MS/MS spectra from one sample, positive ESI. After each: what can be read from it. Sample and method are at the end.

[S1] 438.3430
57.0340 | 999 [C3H5O+] / 59.0497 | 329 [C3H7O+] /
81.0703 | 65 [C6H9+] / 99.0806 | 224 [C6H11O+] /
101.0964 | 82 [C6H13O+] / 103.0758 | 76 [C5H11O2+] /
115.0754 | 203 [C6H11O2+] / 117.0913 | 66 [C6H13O2+] /
157.1225 | 642 [C9H17O2+] / 215.1644 | 54 [C12H23O3+] /
393.2858 | 148 [C20H41O7+ loss of C2H7N] / 438.3433 | 59 [precursor]
Interpretation: Likely formula C22H44O7 ([M+NH4]+, ion C22H48NO7+). Class: Organooxygen compounds. Confidence 0.75. tR 517 s.

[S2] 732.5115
57.0341 | 999 [C3H5O+] / 59.0497 | 133 [C3H7O+] /
70.0657 | 64 / 81.0705 | 59 [C6H9+] /
87.0442 | 75 [C4H7O2+] / 89.0600 | 350 [C4H9O2+] /
99.0807 | 169 [C6H11O+] / 115.0753 | 169 [C6H11O2+] /
133.0865 | 224 [C6H13O3+] / 157.1228 | 336 [C9H17O2+] /
177.1125 | 45 [C8H17O4+] / 440.8297 | 48 /
632.1242 | 46 / 720.0696 | 44
Interpretation: Likely formula C35H70O14 ([M+NH4]+, ion C35H74NO14+). Class: Organooxygen compounds. Confidence 0.87. tR 517 s.

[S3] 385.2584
67.0546 | 365 [C5H7+] / 69.0703 | 244 [C5H9+] /
71.0859 | 334 [C5H11+] / 81.0701 | 527 [C6H9+] /
93.0701 | 370 [C7H9+] / 95.0856 | 402 [C7H11+] /
97.1014 | 290 [C7H13+] / 107.0858 | 257 [C8H11+] /
109.1013 | 294 [C8H13+] / 121.1014 | 355 [C9H13+] /
125.0963 | 342 [C8H13O+] / 133.1014 | 190 [C10H13+] /
135.1168 | 190 [C10H15+] / 137.0969 | 191 [C9H13O+] /
139.1120 | 218 [C9H15O+] / 161.1328 | 193 [C12H17+] /
277.2166 | 999 [C18H29O2+] / 295.2272 | 457 [C18H31O3+ loss of C3H6O3]
Interpretation: Tentatively the lipid MG 18:3;O2 (C21H36O6, [M+H]+). This scan alone may not settle the call. Confidence 0.60. tR 521 s.

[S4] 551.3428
67.0546 | 274 [C5H7+] / 71.0859 | 226 [C5H11+] /
81.0701 | 445 [C6H9+] / 85.1013 | 249 [C6H13+] /
95.0856 | 494 [C7H11+] / 99.0805 | 240 [C6H11O+] /
107.0856 | 147 [C8H11+] / 109.1013 | 206 [C8H13+] /
113.0962 | 285 [C7H13O+] / 121.1013 | 153 [C9H13+] /
133.1012 | 174 [C10H13+] / 147.1170 | 190 [C11H15+] /
149.1326 | 199 [C11H17+] / 243.2108 | 209 [C18H27+] /
261.2214 | 303 [C18H29O+] / 279.2321 | 925 [C18H31O2+] /
353.2689 | 999 [C21H37O4+] / 371.2794 | 893 [C21H39O5+]
Interpretation: Tentatively the lipid MGMG 18:1;O2 (C27H50O11, [M+H]+). Confidence 0.58. tR 522 s.

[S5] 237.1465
67.0546 | 146 [C5H7+] / 81.0700 | 244 [C6H9+] /
91.0542 | 171 [C7H7+] / 93.0700 | 184 [C7H9+] /
95.0856 | 286 [C7H11+] / 105.0700 | 128 [C8H9+] /
107.0856 | 156 [C8H11+] / 109.1014 | 132 [C8H13+] /
117.0698 | 144 [C9H9+] / 119.0857 | 143 [C9H11+] /
121.1013 | 388 [C9H13+] / 131.0856 | 150 [C10H11+] /
172.9783 | 136 / 183.1166 | 129 /
201.1274 | 127 / 213.9229 | 138 /
219.1383 | 125 / 237.1467 | 999 [precursor]
Interpretation: Likely formula C12H22O3 ([M+Na]+, ion C12H22NaO3+). Confidence 0.76. tR 523 s.

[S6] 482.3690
57.0341 | 999 [C3H5O+] / 59.0497 | 252 [C3H7O+] /
81.0702 | 53 [C6H9+] / 89.0599 | 80 [C4H9O2+] /
99.0806 | 253 [C6H11O+] / 101.0962 | 94 [C6H13O+] /
115.0756 | 214 [C6H11O2+] / 117.0913 | 54 [C6H13O2+] /
147.1019 | 53 [C7H15O3+] / 157.1225 | 723 [C9H17O2+] /
215.1646 | 58 [C12H23O3+] / 437.3090 | 61 /
482.3693 | 77 [precursor]
Interpretation: Likely formula C24H48O8 ([M+NH4]+, ion C24H52NO8+). Class: Organooxygen compounds. Confidence 0.87. tR 523 s.
Candidates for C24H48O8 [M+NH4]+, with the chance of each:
22% C=CCOCC(C)OCC(C)OCC(C)OCC(C)OCC(C)OCC(C)OCC(C)O (in silico)
78% none of these

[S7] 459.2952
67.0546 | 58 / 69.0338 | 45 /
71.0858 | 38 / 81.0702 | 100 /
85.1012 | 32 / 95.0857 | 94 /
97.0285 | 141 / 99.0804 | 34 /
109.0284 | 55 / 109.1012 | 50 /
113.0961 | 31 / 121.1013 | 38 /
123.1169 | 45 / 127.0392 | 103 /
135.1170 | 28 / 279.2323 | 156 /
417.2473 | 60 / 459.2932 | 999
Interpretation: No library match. No confident formula. Mass differences fit C3H6 to 417.2473, C6H12O6 to 279.2323. Low-mass fragments fit 135.1170 C10H15+, 127.0392 C6H7O3+, 123.1169 C9H15+, 121.1013 C9H13+, 113.0961 C7H13O+, 109.1012 C8H13+, 109.0284 C6H5O2+, 99.0804 C6H11O+, 97.0285 C5H5O2+, 95.0857 C7H11+, 85.1012 C6H13+, 81.0702 C6H9+, 71.0858 C5H11+, 69.0338 C4H5O+, 67.0546 C5H7+. tR 524 s.

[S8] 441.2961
59.0497 | 125 [C3H7O+] / 67.0546 | 140 [C5H7+] /
83.0606 | 233 [C4H7N2+] / 84.0446 | 605 [C4H6NO+] /
101.0712 | 122 [C4H9N2O+] / 102.0551 | 285 [C4H8NO2+] /
109.1013 | 235 [C8H13+] / 129.0659 | 924 [C5H9N2O2+] /
130.0500 | 999 [C5H8NO3+] / 147.0765 | 578 [C5H11N2O3+] /
155.1068 | 155 [C9H15O2+] / 172.1333 | 229 [C9H18NO2+] /
173.1173 | 191 [C9H17O3+] / 256.1541 | 86 [C13H22NO4+] /
277.2161 | 143 [C18H29O2+] / 283.1651 | 83 [C14H23N2O4+] /
284.1493 | 216 [C14H22NO5+] / 301.1762 | 267 [C14H25N2O5+]
Interpretation: Likely formula C23H40N2O6 ([M+H]+, ion C23H41N2O6+). Class: Carboxylic acids and derivatives. Confidence 0.88. tR 525 s.

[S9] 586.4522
57.0340 | 65 [C3H5O+] / 59.0497 | 999 [C3H7O+] /
115.0756 | 46 [C6H11O2+] / 117.0911 | 402 [C6H13O2+] /
175.1330 | 156 [C9H19O3+] / 233.1754 | 79 [C12H25O4+]
Interpretation: Likely formula C29H60O10 ([M+NH4]+, ion C29H64NO10+). Class: Organooxygen compounds. Confidence 0.89. tR 526 s.
Candidates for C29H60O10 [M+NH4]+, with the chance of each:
45% CCOC(C)COC(C)COC(C)COC(C)COC(C)COC(C)COC(C)COC(C)COC(C)CO
24% CCOCC(C)OCC(C)OCC(C)OCC(C)OCC(C)OCC(C)OCC(C)OCC(C)OCC(C)O
31% none of these

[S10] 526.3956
57.0341 | 999 [C3H5O+] / 59.0497 | 221 [C3H7O+] /
81.0701 | 64 [C6H9+] / 89.0598 | 98 [C4H9O2+] /
99.0804 | 189 [C6H11O+] / 101.0963 | 70 [C6H13O+] /
115.0755 | 195 [C6H11O2+] / 133.0859 | 112 [C6H13O3+] /
157.1226 | 592 [C9H17O2+] / 209.1387 | 42 [C9H21O5+] /
215.1640 | 45 [C12H23O3+] / 526.3952 | 70 [precursor]
Interpretation: Likely formula C26H52O9 ([M+NH4]+, ion C26H56NO9+). Class: Organooxygen compounds. Confidence 0.90. tR 528 s.

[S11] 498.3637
57.0340 | 999 [C3H5O+] / 59.0497 | 226 [C3H7O+] /
81.0701 | 59 [C6H9+] / 89.0598 | 59 [C4H9O2+] /
99.0805 | 168 [C6H11O+] / 101.0961 | 44 [C6H13O+] /
115.0755 | 186 [C6H11O2+] / 133.0861 | 69 [C6H13O3+] /
157.1226 | 502 [C9H17O2+]
Interpretation: Likely formula C24H48O9 ([M+NH4]+, ion C24H52NO9+). Confidence 0.85. tR 529 s.
Candidates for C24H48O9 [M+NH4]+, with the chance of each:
17% C=CCOCC(C)OCC(C)OCC(C)OCC(C)OCC(C)OCCOCCOCCO (in silico)
83% none of these

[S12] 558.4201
57.0340 | 75 [C3H5O+] / 59.0497 | 999 [C3H7O+] /
117.0911 | 297 [C6H13O2+] / 175.1336 | 118 [C9H19O3+] /
233.1747 | 47 [C12H25O4+]
Interpretation: [M+NH4]+ of C27H56O10, probably PPG (9), CC(O)COC(C)COC(C)COC(C)COC(C)COC(C)COC(C)COC(C)COC(C)CO. Class: Organooxygen compounds. Confidence 0.87. tR 530 s.
Candidates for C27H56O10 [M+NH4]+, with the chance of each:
87% PPG (9), CC(O)COC(C)COC(C)COC(C)COC(C)COC(C)COC(C)COC(C)COC(C)CO
13% none of these

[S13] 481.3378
57.0341 | 999 [C3H5O+] / 59.0497 | 252 [C3H7O+] /
81.0700 | 60 [C6H9+] / 89.0598 | 82 [C4H9O2+] /
99.0804 | 115 [C6H11O+] / 101.0961 | 41 [C6H13O+] /
103.0756 | 43 [C5H11O2+] / 115.0754 | 154 [C6H11O2+] /
133.0860 | 48 [C6H13O3+] / 137.0459 | 74 /
157.1225 | 224 [C9H17O2+]
Interpretation: Tentative composition C24H49O9+. Confidence 0.62. tR 531 s.

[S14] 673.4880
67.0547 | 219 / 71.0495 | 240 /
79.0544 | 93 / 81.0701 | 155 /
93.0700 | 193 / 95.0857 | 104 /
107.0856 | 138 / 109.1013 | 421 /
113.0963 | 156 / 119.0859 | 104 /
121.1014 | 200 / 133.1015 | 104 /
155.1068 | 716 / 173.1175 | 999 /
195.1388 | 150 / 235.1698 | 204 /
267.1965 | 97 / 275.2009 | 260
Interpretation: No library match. Candidate ion formulas, none certain: C37H69O10+ (score 0.74, explains 100%). If right, neutral C37H68O10, [M+H]+. Under C37H69O10+: assigned ions: 275.2009 C18H27O2+, 267.1965 C16H27O3+, 235.1698 C15H23O2+, 195.1388 C12H19O2+, 173.1175 C9H17O3+, 155.1068 C9H15O2+, 133.1015 C10H13+, 121.1014 C9H13+, 119.0859 C9H11+, 113.0963 C7H13O+, 109.1013 C8H13+, 107.0856 C8H11+, 95.0857 C7H11+, 93.0700 C7H9+, 81.0701 C6H9+, 79.0544 C6H7+, 71.0495 C4H7O+, 67.0547 C5H7+. tR 531 s.

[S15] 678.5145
67.0547 | 65 [C5H7+] / 109.1013 | 229 [C8H13+] /
155.1068 | 690 [C9H15O2+] / 173.1174 | 999 [C9H17O3+] /
277.2160 | 42 [C18H29O2+] / 295.2276 | 71 [C18H31O3+]
Interpretation: Tentative composition C36H72NO10+. Confidence 0.66. tR 532 s.

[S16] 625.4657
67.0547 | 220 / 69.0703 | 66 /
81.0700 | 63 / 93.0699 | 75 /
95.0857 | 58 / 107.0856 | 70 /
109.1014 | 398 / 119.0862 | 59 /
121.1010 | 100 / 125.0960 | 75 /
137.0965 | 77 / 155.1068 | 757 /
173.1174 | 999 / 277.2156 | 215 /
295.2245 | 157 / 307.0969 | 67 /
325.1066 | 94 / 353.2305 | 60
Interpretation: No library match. Candidate ion formulas, none certain: C34H66NaO8+ (score 0.29, explains 100%). Low-mass fragments fit 173.1174 C9H17O3+, 155.1068 C9H15O2+, 137.0965 C9H13O+, 125.0960 C8H13O+, 121.1010 C9H13+, 119.0862 C9H11+, 109.1014 C8H13+, 107.0856 C8H11+, 95.0857 C7H11+, 93.0699 C7H9+, 81.0700 C6H9+, 69.0703 C5H9+, 67.0547 C5H7+. tR 532 s.

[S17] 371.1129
81.0337 | 387 [C5H5O+] / 129.0667 | 66 /
130.0501 | 58 / 135.0441 | 456 [C8H7O2+] /
147.0764 | 59 / 149.0235 | 999 [C8H5O3+] /
157.0650 | 138 [C11H9O+] / 163.0392 | 45 [C9H7O3+] /
187.0755 | 105 [C12H11O2+] / 201.0548 | 112 [C12H9O3+] /
203.0705 | 221 [C12H11O3+] / 231.0646 | 57 [C13H11O4+] /
282.0523 | 65 / 305.0814 | 43 [C19H13O4+ loss of CH6O3] /
317.0815 | 78 [C20H13O4+ loss of 3 H2O] / 323.0912 | 80 [C19H15O5+ loss of CH4O2] /
335.0921 | 81 [C20H15O5+ loss of 2 H2O] / 353.1027 | 62 [C20H17O6+ loss of H2O]
Interpretation: Tentatively OC1OCC2C(c3ccc4c(c3)OCO4)OC(c3ccc4c(c3)OCO4)C12 or a related isomer (C20H18O7, [M+H]+). Class: Furanoid lignans. Confidence 0.51. tR 535 s.
Candidates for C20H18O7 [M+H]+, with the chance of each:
15% Sesaminone, O=C(c1ccc2c(c1)OCO2)C1COC(c2ccc3c(c2)OCO3)C1CO
9% 4-Hydroxysesamin, OC1OC(c2ccc3c(c2)OCO3)C2COC(c3ccc4c(c3)OCO4)C12
7% paulownin, OC12COC(c3ccc4c(c3)OCO4)C1COC2c1ccc2c(c1)OCO2
3% OC1OCC2C(c3ccc4c(c3)OCO4)OC(c3ccc4c(c3)OCO4)C12
3% OC1(c2ccc3c(c2)OCO3)OCC2C(c3ccc4c(c3)OCO4)OCC21 (in silico)
63% none of these

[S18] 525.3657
57.0340 | 999 [C3H5O+] / 59.0496 | 205 [C3H7O+] /
81.0701 | 82 [C6H9+] / 89.0597 | 204 [C4H9O2+] /
97.0650 | 53 [C6H9O+] / 99.0805 | 136 [C6H11O+] /
115.0753 | 168 [C6H11O2+] / 133.0860 | 63 [C6H13O3+] /
157.1224 | 331 [C9H17O2+]
Interpretation: Tentative composition C26H53O10+. This ion alone may not settle the call. Confidence 0.68. tR 535 s.

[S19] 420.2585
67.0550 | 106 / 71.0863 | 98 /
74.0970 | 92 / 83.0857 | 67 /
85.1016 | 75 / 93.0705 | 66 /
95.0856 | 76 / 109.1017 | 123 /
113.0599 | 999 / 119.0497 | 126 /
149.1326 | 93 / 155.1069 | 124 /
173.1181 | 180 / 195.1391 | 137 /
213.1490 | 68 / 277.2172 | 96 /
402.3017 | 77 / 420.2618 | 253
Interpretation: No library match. Candidate ion formulas, none certain: C20H38NO8+ (score 0.34, explains 87%). Low-mass fragments fit 173.1181 C9H17O3+, 155.1069 C9H15O2+, 149.1326 C11H17+, 113.0599 C6H9O2+, 109.1017 C8H13+, 95.0856 C7H11+, 93.0705 C7H9+, 85.1016 C6H13+, 83.0857 C6H11+, 74.0970 C4H12N+, 71.0863 C5H11+, 67.0550 C5H7+. tR 536 s.

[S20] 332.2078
69.0700 | 71 [C5H9+] / 74.0968 | 474 [C4H12N+] /
79.0547 | 72 [C6H7+] / 95.0855 | 70 [C7H11+] /
99.8757 | 68 / 113.0598 | 999 [C6H9O2+] /
114.0634 | 471 / 144.9967 | 67
Interpretation: Tentative composition C16H30NO6+. This scan alone may not settle the call. Confidence 0.68. tR 538 s.

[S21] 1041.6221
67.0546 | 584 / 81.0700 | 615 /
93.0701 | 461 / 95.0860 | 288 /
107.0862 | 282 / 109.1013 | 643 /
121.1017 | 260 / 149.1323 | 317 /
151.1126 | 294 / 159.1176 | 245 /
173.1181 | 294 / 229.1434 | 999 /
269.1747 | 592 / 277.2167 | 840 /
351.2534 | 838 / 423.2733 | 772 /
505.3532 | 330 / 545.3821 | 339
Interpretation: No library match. No confident formula. Low-mass fragments fit 173.1181 C9H17O3+, 159.1176 C12H15+, 149.1323 C11H17+, 121.1017 C9H13+, 109.1013 C8H13+, 107.0862 C8H11+, 95.0860 C7H11+, 93.0701 C7H9+, 81.0700 C6H9+, 67.0546 C5H7+. tR 539 s.

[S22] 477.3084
67.0547 | 173 [C5H7+] / 71.0859 | 161 [C5H11+] /
81.0701 | 293 [C6H9+] / 83.0858 | 104 [C6H11+] /
85.1013 | 75 [C6H13+] / 93.0700 | 80 [C7H9+] /
95.0856 | 370 [C7H11+] / 99.0807 | 117 [C6H11O+] /
109.1013 | 203 [C8H13+] / 113.0963 | 117 [C7H13O+] /
121.1011 | 139 [C9H13+] / 123.1172 | 126 [C9H15+] /
137.0459 | 84 / 137.1325 | 100 [C10H17+] /
147.1165 | 95 [C11H15+] / 149.1326 | 91 [C11H17+] /
279.2321 | 999 [C18H31O2+] / 297.2443 | 130
Interpretation: Tentative composition C24H45O9+. Class: Fatty Acyls. Confidence 0.82. tR 540 s.

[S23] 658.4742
57.0340 | 999 [C3H5O+] / 59.0496 | 208 [C3H7O+] /
81.0701 | 69 [C6H9+] / 87.0443 | 50 [C4H7O2+] /
89.0598 | 181 [C4H9O2+] / 99.0806 | 188 [C6H11O+] /
101.0968 | 47 [C6H13O+] / 115.0756 | 229 [C6H11O2+] /
133.0861 | 182 [C6H13O3+] / 157.1225 | 431 [C9H17O2+] /
177.1127 | 45 [C8H17O4+] / 215.1646 | 44 [C12H23O3+] /
283.1753 | 43 [C12H27O7+]
Interpretation: Likely formula C32H64O12 ([M+NH4]+, ion C32H68NO12+). Class: Organooxygen compounds. Confidence 0.84. tR 542 s.

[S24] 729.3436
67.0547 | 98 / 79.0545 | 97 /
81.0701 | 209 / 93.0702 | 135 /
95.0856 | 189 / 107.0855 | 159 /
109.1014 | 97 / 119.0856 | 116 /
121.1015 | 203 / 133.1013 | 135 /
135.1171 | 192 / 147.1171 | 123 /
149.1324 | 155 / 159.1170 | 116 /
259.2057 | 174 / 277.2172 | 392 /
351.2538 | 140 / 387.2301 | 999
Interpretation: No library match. Candidate ion formulas, none certain: C37H54NaO13+ (score 0.13, explains 100%). Low-mass fragments fit 159.1170 C12H15+, 149.1324 C11H17+, 147.1171 C11H15+, 135.1171 C10H15+, 133.1013 C10H13+, 121.1015 C9H13+, 119.0856 C9H11+, 109.1014 C8H13+, 107.0855 C8H11+, 95.0856 C7H11+, 93.0702 C7H9+, 81.0701 C6H9+, 79.0545 C6H7+, 67.0547 C5H7+. tR 543 s.

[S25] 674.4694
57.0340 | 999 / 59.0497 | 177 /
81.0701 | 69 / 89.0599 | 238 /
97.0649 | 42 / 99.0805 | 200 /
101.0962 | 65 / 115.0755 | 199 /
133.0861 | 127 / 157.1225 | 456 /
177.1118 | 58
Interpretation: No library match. Candidate ion formulas, none certain: C32H68NO13+ (score 0.32, explains 91%). Low-mass fragments fit 157.1225 C9H17O2+, 133.0861 C6H13O3+, 115.0755 C6H11O2+, 101.0962 C6H13O+, 99.0805 C6H11O+, 89.0599 C4H9O2+, 81.0701 C6H9+, 59.0497 C3H7O+, 57.0340 C3H5O+. Often a marker: 89.0599 (polyethylene glycol unit); isomers are possible. tR 545 s.

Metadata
MS platform: Q Exactive
This injection: material: Burger; extract: methanol-water 1:1; method: reverse phase C18, positive ESI, Q Exactive
Data set: Burger ingredients common human diet
Keywords: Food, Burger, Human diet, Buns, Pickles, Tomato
